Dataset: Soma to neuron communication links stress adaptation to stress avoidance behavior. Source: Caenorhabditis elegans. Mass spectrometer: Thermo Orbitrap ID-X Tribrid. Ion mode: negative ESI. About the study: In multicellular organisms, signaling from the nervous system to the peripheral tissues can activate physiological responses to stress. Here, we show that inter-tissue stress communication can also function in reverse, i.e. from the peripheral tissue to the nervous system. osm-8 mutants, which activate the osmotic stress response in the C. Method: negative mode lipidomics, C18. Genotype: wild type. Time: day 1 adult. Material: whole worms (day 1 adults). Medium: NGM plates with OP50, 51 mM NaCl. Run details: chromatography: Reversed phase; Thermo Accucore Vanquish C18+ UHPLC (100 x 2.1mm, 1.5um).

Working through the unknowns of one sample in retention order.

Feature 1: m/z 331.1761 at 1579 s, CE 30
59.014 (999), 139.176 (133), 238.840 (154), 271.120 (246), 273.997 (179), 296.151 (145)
The ion is C16H27O7-. This scan alone may not settle the call. The spectrum may be mixed.
Peaks: 59.014: C2H3O2-

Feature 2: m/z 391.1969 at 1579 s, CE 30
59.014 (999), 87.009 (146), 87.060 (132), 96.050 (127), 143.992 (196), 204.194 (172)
The ion is C18H31O9-. This scan alone may not settle the call. The spectrum may be mixed.
Peaks: 87.009: C3H3O3-; 59.014: C2H3O2-

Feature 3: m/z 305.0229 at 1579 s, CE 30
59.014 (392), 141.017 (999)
Probably not a sample metabolite as such: salt cluster ion, C8H12O8Na3-.

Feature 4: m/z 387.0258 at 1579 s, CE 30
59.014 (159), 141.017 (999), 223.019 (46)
Probably not a sample metabolite as such: salt cluster ion, C10H15O10Na4-.

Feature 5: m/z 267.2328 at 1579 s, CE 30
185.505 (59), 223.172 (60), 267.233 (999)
Best ion formula, uncertain: C17H31O2-. This scan alone may not settle the call.

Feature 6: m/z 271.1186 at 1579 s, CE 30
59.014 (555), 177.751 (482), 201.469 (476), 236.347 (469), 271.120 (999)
Best ion formula, uncertain: C13H19O6-. This scan alone may not settle the call.

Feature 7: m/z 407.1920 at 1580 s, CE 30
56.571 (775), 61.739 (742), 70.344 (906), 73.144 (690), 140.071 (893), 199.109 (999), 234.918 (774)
Best ion formula, uncertain: C18H31O10-. This scan alone may not settle the call. Some main peaks are unassigned, so the spectrum may be mixed.

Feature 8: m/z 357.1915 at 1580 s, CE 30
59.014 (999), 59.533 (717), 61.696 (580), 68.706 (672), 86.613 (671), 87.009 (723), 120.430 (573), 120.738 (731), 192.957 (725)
Best ion formula, uncertain: C18H29O7-. Some main peaks are unassigned, so the spectrum may be mixed. The spectrum may be mixed.

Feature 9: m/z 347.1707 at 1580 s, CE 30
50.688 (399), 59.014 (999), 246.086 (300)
The ion is C16H27O8-. This scan alone may not settle the call. The spectrum may be mixed.
Peaks: 59.014: C2H3O2-

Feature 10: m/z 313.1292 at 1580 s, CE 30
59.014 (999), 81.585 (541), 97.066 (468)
The ion is C15H21O7-. This ion alone may not settle the call. The spectrum may be mixed.
Peaks: 97.066: C6H9O-; 59.014: C2H3O2-

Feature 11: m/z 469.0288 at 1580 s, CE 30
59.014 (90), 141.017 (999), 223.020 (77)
Probably not a sample metabolite as such: salt cluster ion, C12H18O12Na5-.

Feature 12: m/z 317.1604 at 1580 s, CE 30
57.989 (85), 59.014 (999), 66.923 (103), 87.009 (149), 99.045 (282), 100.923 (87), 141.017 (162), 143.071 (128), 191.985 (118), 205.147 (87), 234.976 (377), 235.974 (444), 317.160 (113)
The ion is C15H25O7-. This scan alone may not settle the call. The spectrum may be mixed.
Peaks: 317.160: C15H25O7- (precursor); 143.071: C7H11O3- (C8H14O4 lost); 99.045: C5H7O2-; 87.009: C3H3O3-; 59.014: C2H3O2-

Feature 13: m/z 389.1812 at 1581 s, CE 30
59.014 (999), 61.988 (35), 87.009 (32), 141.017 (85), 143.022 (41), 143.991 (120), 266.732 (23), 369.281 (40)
Best ion formula, uncertain: C18H29O9-. This scan alone may not settle the call. The spectrum may be mixed.
Peaks: 59.014: C2H3O2-

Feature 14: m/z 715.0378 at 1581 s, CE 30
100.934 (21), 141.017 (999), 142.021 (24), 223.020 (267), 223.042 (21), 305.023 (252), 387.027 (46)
Probably not a sample metabolite as such: salt cluster ion, C18H27O18Na8-.

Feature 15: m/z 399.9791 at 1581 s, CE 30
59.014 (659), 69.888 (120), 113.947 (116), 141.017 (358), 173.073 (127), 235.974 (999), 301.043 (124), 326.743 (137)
Probably not a sample metabolite as such: salt cluster ion, C8H14NO10PNa2K-. The spectrum may be mixed.
